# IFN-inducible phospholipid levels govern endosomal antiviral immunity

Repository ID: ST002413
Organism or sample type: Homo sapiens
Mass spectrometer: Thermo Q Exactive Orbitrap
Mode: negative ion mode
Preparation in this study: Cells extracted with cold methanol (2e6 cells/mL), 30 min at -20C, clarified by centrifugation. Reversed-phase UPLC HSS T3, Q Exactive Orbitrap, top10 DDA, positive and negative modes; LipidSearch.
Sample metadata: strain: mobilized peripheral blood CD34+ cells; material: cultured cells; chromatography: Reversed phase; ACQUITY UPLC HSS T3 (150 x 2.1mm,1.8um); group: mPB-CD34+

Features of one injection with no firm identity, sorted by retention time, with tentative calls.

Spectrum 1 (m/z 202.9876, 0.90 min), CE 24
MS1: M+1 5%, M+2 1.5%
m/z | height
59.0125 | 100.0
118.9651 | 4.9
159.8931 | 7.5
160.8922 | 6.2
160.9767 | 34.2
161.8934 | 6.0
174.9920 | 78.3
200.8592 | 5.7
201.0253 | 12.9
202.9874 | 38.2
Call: Precursor loses CO to 174.9920, C2H2O to 160.9767. Formula: undetermined. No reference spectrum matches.

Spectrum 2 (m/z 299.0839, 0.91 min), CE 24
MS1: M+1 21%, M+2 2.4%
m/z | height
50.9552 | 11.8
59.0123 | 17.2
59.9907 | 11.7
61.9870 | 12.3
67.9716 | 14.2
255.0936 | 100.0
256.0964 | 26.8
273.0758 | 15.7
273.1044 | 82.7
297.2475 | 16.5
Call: Precursor loses CO2 to 255.0936. Tentative composition C19H11N2O2-. Much of the strong signal is not assigned to this ion.

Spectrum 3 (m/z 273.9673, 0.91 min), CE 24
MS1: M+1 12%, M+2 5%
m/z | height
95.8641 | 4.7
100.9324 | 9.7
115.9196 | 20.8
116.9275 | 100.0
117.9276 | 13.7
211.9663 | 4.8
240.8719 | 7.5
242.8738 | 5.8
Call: Reads as inorganic or metal-containing ion. (p = 0.80)

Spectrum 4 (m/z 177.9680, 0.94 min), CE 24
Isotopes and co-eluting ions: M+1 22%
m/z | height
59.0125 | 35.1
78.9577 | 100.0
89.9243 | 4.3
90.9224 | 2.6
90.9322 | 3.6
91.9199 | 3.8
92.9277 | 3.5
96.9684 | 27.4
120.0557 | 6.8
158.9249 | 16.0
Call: Reads as inorganic or metal-containing ion. (p = 0.80)

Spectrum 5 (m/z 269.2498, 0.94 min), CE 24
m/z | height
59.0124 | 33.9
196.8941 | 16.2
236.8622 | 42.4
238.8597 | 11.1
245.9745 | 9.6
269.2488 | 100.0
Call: Tentative composition C17H33O2-. The spectrum may be mixed.

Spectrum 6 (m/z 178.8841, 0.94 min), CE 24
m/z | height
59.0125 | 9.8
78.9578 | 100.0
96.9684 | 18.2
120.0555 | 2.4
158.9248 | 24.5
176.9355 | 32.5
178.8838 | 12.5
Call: Reads as inorganic or metal-containing ion. (p = 0.80) The spectrum may be mixed.

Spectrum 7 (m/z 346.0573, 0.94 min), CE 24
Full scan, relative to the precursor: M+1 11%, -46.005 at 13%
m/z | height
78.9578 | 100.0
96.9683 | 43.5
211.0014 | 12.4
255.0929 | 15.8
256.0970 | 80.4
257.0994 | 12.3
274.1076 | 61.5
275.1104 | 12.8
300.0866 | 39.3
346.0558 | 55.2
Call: Composition C10H13N5O7P-; not identified further. Much of the strong signal is not assigned to this ion.

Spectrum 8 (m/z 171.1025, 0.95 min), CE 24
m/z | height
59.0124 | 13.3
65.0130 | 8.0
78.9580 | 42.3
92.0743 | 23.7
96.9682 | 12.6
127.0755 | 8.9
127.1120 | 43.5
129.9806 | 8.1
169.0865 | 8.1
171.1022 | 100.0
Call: Precursor loses CO2 to 127.1120. Formula: undetermined. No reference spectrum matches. The spectrum may be mixed.
